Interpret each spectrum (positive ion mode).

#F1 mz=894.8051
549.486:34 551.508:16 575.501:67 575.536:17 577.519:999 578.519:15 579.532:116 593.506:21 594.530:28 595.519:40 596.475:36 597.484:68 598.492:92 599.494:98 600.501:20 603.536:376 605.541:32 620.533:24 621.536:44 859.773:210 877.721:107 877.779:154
Ion formula probably C55H108NO7+. RT = 577 s.
Peaks:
- 859.773 = C55H103O6+
- 579.532 = C37H71O4+
- 577.519 = C37H69O4+

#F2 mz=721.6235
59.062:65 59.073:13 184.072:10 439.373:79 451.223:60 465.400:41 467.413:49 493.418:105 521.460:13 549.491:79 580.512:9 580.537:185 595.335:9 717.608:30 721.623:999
Ion formula probably C47H81N2O3+. This ion alone may not settle the call. RT = 571 s

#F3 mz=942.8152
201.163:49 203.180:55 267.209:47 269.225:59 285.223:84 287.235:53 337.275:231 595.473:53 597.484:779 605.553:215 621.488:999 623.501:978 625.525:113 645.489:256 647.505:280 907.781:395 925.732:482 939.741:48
Ion formula probably C57H109NNaO7+. This ion alone may not settle the call. RT = 586 s

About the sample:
Organism: Homo sapiens
Material: plasma
Dataset: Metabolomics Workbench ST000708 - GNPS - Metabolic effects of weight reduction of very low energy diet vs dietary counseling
